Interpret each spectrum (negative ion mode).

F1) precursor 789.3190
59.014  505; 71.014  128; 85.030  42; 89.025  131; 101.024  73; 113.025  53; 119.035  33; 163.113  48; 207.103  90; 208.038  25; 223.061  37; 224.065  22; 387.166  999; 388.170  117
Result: Tentative composition C36H53O19-. Estimated probability 0.57. Collision energy 27.5.
Peaks:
59.014 = C2H3O2-
71.014 = C3H3O2-
85.030 = C4H5O2-
89.025 = C3H5O3-
101.024 = C4H5O3-
113.025 = C5H5O3-
163.113 = C11H15O-
207.103 = C12H15O3-
387.166 = C18H27O9-

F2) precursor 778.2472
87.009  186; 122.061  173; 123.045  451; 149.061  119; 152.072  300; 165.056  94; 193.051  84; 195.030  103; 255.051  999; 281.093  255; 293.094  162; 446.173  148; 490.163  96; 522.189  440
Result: By mass alone: 152.072 C8H10NO2-, 123.045 C7H7O2-, 122.061 C7H8NO-, 87.009 C3H3O3-. No formula scored well. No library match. Collision energy 27.5.

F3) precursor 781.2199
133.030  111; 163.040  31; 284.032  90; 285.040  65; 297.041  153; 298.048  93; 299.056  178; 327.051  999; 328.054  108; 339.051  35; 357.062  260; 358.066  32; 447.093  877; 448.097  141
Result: Ion C35H41O20-, likely [M-H]- of C35H42O20; structure open. Estimated probability 0.78. Collision energy 27.5.
Peaks:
133.030 = C8H5O2-
285.040 = C15H9O6-
297.041 = C16H9O6-
299.056 = C16H11O6-
327.051 = C17H11O7-
357.062 = C18H13O8-
447.093 = C21H19O11-

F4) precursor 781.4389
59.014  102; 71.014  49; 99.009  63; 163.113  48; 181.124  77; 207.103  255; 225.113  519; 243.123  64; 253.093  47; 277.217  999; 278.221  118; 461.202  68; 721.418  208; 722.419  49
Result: Tentative composition C41H65O14-. Estimated probability 0.58. Collision energy 27.5.
Peaks:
59.014 = C2H3O2-
71.014 = C3H3O2-
99.009 = C4H3O3-
163.113 = C11H15O-
181.124 = C11H17O2-
207.103 = C12H15O3-
225.113 = C12H17O4-
243.123 = C12H19O5-
253.093 = C9H17O8-
277.217 = C18H29O2-
721.418 = C39H61O12- (C2H4O2 lost)

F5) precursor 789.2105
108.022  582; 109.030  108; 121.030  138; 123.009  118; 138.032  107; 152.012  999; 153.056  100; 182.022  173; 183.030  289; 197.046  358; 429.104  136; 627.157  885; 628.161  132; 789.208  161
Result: Losses from the precursor: C6H10O5 to 627.157. By mass alone: 153.056 C8H9O3-, 109.030 C6H5O2-. No formula scored well. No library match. Collision energy 27.5.

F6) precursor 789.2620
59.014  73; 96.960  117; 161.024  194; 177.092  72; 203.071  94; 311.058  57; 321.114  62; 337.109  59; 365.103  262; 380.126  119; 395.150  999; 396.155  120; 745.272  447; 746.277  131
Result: Losses from the precursor: CO2 to 745.272. By mass alone: 59.014 C2H3O2-. No formula scored well. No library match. Collision energy 27.5.

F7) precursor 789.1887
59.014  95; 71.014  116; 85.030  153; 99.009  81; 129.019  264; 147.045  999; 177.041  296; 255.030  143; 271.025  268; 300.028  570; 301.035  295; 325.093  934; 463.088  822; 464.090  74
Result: Tentative composition C36H37O20-. Class: Flavonoids. Estimated probability 0.75. Collision energy 27.5.
Peaks:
59.014 = C2H3O2-
71.014 = C3H3O2-
85.030 = C4H5O2-
99.009 = C4H3O3-
129.019 = C5H5O4-
147.045 = C9H7O2-
177.041 = C6H9O6-
300.028 = C15H8O7-•
301.035 = C15H9O7-
325.093 = C15H17O8-
463.088 = C21H19O12-

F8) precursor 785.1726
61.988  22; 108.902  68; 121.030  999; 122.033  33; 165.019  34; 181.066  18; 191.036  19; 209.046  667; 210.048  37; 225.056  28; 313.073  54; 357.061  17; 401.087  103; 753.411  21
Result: [M-H]- of C40H34O17; best candidate, uncertain: O=C(O)c1ccc(C(=O)OCCOC(=O)c2ccc(C(=O)OCCOC(=O)c3ccc(C(=O)OCCOC(=O)c4ccc(C(=O)OCCO)cc4)cc3)cc2)cc1. Estimated probability 0.67. Collision energy 27.5.
Peaks:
121.030 = C7H5O2-
209.046 = C10H9O5-
313.073 = C17H13O6-
401.087 = C20H17O9-
Structure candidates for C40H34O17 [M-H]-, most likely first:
O=C(O)c1ccc(C(=O)OCCOC(=O)c2ccc(C(=O)OCCOC(=O)c3ccc(C(=O)OCCOC(=O)c4ccc(C(=O)OCCO)cc4)cc3)cc2)cc1 (0.67)
other (0.33)

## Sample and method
Species named by the depositors: Amorpha fruticosa
Instrument: Q Exactive
Title: Reference metabolome of Amorpha fruticosa, several tissues, redundant spectra removed
